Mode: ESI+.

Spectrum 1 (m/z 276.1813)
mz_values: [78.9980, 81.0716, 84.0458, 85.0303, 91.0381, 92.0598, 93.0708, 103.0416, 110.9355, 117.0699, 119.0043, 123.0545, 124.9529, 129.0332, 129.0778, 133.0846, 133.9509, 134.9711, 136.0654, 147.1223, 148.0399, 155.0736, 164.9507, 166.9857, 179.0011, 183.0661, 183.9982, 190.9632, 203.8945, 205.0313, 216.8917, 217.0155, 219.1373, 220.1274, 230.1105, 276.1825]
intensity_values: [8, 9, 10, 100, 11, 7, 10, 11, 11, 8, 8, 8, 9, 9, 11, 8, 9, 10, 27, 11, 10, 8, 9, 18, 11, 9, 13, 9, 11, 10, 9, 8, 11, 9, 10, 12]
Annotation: Tentative composition C13H26NO5+. This scan alone may not settle the call. Retention time: 109 s.

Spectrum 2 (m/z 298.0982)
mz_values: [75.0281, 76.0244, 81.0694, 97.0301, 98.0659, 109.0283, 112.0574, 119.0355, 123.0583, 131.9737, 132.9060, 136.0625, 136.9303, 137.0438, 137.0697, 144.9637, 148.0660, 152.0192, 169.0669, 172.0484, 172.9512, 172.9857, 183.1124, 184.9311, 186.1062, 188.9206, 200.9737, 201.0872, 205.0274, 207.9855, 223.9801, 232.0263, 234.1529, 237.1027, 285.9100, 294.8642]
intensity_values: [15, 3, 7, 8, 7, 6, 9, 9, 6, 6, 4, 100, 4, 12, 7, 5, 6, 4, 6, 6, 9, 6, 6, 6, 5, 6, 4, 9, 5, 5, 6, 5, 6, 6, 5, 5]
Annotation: [M+H]+ of C11H15N5O3S; best candidate, uncertain: 5'-methylthioadenosine, CSCC1OC(n2cnc3c(N)ncnc32)C(O)C1O. Retention time: 120 s.
Possible structures for C11H15N5O3S [M+H]+ (probability): 5'-methylthioadenosine, CSCC1OC(n2cnc3c(N)ncnc32)C(O)C1O, p=0.56; CSC1C(O)C(CO)OC1n1cnc2c(N)ncnc21, p=0.04; something else, p=0.40

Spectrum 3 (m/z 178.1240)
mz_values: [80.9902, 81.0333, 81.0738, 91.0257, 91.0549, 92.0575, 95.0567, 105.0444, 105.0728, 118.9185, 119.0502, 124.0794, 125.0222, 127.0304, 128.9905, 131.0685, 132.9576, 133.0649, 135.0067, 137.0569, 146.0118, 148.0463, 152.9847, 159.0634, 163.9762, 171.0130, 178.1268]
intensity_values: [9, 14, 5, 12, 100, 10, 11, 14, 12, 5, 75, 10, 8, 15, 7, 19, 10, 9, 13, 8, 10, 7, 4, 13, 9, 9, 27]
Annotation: Tentative composition C11H16NO+. Retention time: 128 s.

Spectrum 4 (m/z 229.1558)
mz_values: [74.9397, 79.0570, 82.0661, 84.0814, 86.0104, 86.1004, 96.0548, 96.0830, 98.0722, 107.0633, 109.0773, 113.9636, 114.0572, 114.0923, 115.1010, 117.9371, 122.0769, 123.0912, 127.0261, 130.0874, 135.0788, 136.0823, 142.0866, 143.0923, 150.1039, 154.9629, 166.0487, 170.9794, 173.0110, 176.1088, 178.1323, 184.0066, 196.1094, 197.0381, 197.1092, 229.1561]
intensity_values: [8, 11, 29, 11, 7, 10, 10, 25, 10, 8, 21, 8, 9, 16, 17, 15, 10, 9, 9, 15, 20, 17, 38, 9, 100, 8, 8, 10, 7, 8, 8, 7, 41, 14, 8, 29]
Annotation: Tentative composition C11H21N2O3+. Likely class: Carboxylic acids and derivatives. This scan alone may not settle the call. Retention time: 128 s.
Possible structures for C11H20N2O3 [M+H]+ (probability): Leucylproline, CC(C)CC(N)C(=O)N1CCCC1C(=O)O, p=0.10; H-Ile-Pro-OH, CCC(C)C(N)C(=O)N1CCCC1C(=O)O, p=0.03; something else, p=0.87

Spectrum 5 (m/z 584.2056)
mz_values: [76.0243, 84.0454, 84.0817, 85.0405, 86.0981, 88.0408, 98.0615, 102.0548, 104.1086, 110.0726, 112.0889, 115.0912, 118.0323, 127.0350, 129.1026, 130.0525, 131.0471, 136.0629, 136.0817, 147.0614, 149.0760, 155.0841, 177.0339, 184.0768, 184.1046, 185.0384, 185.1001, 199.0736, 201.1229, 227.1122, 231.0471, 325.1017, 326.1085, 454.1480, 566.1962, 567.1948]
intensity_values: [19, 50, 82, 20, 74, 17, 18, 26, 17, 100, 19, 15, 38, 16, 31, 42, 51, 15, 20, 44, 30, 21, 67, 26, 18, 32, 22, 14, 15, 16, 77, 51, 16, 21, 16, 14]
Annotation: Likely formula C21H37N5O10S2 ([M+H]+, ion C21H38N5O10S2+). This scan alone may not settle the call. Retention time: 133 s.
Possible structures for C21H37N5O10S2 [M+H]+ (probability): CC(C)(CO)C(O)C(=O)NCCC(=O)NCCSSCC(NC(=O)CCC(N)C(=O)O)C(=O)NCC(=O)O (in silico), p=0.14; something else, p=0.86

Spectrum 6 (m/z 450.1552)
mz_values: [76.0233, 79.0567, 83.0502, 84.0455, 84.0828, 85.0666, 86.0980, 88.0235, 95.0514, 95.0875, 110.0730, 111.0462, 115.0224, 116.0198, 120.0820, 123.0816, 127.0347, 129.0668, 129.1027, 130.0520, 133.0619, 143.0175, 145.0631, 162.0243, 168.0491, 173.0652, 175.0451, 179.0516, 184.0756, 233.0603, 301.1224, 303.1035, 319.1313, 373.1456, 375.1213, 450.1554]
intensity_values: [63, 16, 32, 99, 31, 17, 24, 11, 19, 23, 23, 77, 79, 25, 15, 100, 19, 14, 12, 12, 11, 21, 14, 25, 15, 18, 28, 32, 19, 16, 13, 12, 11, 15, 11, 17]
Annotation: Likely formula C17H27N3O9S ([M+H]+, ion C17H28N3O9S+). Likely class: Carboxylic acids and derivatives. Retention time: 134 s.

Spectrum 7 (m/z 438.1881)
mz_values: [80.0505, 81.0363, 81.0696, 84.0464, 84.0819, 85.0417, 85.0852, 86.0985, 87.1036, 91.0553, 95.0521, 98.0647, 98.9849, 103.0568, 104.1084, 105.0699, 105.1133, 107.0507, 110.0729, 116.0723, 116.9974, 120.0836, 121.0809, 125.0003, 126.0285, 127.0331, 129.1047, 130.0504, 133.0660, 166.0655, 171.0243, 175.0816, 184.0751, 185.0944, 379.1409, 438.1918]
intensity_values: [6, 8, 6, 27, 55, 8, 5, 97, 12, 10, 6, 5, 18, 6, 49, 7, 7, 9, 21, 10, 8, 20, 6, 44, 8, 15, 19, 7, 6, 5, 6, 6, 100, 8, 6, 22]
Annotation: A weak lead: LPC 10:3;O2, C18H32NO9P, [M+H]+. Retention time: 135 s.

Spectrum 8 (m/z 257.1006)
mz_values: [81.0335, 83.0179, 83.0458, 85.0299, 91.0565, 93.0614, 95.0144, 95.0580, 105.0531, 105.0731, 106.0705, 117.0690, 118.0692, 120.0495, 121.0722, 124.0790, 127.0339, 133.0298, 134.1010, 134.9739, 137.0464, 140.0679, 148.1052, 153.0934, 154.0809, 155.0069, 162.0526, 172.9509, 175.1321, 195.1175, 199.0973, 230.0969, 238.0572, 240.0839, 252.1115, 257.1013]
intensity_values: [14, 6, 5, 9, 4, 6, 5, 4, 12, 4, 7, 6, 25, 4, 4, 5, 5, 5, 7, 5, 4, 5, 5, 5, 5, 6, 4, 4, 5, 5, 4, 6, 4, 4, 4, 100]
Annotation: Tentative composition C10H18NaO6+. This ion alone may not settle the call. Retention time: 136 s.

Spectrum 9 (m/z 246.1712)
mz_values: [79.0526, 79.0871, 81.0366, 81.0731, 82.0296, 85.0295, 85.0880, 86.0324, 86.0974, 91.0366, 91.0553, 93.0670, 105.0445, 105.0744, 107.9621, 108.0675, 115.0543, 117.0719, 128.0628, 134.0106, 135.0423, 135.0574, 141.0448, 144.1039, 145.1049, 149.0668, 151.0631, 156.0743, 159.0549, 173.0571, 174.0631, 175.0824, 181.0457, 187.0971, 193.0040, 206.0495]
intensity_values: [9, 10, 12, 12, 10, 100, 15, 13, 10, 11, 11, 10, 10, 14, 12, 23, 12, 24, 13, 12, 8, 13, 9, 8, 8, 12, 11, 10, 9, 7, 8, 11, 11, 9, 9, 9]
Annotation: The ion is C12H24NO4+. This scan alone may not settle the call. Retention time: 137 s.

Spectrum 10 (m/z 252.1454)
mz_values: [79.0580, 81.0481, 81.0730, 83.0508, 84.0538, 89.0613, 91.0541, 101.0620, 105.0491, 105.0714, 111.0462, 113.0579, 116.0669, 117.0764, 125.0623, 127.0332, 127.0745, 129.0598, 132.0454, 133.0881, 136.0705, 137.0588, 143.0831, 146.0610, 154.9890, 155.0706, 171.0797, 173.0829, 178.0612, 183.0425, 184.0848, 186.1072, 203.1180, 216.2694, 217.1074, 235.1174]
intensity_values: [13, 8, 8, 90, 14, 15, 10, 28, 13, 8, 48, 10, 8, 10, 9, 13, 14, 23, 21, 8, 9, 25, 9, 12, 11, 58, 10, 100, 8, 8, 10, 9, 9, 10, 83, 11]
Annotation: Tentative composition C10H22NO6+. This ion alone may not settle the call. Retention time: 137 s.

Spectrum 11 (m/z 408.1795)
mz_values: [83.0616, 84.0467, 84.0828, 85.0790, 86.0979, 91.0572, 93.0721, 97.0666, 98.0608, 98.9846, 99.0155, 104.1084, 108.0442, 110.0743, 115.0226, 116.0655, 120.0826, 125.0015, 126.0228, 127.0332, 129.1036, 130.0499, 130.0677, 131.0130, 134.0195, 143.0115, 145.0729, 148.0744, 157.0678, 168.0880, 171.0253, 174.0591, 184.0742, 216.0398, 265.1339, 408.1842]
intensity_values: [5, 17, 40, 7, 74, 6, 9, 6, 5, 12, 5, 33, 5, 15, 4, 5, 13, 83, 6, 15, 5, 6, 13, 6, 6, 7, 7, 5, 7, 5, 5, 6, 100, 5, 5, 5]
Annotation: Tentative composition C17H31NO8P+. Retention time: 137 s.

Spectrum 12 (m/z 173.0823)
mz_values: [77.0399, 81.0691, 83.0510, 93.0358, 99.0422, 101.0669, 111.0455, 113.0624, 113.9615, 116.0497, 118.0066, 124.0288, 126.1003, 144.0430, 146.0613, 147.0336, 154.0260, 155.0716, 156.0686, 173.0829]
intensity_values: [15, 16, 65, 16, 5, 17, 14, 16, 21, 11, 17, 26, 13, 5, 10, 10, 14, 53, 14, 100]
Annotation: Tentative composition C8H13O4+. This scan alone may not settle the call. Retention time: 138 s.

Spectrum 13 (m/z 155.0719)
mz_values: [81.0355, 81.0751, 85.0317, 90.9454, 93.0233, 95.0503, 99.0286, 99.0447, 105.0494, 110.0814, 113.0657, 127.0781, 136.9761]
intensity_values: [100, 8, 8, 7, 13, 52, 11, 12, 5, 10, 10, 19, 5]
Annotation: The ion is C8H11O3+. This scan alone may not settle the call. Retention time: 138 s.
Possible structures for C8H10O3 [M+H]+ (probability): methyl 3-(furan-2-yl)propanoate, COC(=O)CCc1ccco1, p=0.13; methyl 3-(furan-3-yl)propanoate, COC(=O)CCc1ccoc1, p=0.03; something else, p=0.84

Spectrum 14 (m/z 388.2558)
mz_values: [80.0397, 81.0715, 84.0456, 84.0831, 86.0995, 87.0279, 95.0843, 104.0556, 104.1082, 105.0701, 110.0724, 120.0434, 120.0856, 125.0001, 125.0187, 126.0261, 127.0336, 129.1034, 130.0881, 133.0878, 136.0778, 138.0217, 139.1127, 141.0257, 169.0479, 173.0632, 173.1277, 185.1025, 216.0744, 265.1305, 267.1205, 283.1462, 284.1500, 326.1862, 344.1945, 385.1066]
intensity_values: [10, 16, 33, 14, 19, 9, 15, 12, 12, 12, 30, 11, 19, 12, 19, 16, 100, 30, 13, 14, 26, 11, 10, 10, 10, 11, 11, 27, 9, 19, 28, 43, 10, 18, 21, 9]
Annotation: The ion is C16H38NO9+. This scan alone may not settle the call. Much of the strong signal is not assigned to this ion. Retention time: 139 s.

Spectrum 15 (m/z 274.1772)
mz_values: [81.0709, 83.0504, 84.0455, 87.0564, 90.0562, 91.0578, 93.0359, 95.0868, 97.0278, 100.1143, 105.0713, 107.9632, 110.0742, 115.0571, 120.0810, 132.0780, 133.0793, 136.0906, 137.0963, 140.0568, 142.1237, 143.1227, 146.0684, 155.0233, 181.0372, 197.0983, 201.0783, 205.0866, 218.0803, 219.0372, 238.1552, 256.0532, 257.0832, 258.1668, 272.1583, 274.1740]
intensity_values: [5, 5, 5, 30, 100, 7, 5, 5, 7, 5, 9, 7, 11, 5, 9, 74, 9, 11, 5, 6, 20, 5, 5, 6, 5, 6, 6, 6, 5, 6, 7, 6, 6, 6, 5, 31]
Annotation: Tentative composition C12H24N3O4+. Likely class: Carboxylic acids and derivatives. This scan alone may not settle the call. Retention time: 139 s.

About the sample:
Species: Mus musculus
Instrument: maXis
Study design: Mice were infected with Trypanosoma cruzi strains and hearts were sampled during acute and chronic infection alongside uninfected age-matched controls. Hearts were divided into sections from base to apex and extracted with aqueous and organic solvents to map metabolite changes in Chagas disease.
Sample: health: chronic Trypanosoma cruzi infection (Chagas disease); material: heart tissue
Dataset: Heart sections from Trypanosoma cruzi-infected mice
